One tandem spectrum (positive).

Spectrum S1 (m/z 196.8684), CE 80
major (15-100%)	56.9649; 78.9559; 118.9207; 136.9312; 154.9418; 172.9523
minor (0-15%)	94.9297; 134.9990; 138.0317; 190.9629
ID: Likely inorganic or metal-containing ion.

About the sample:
Study organism: Homo sapiens
Title: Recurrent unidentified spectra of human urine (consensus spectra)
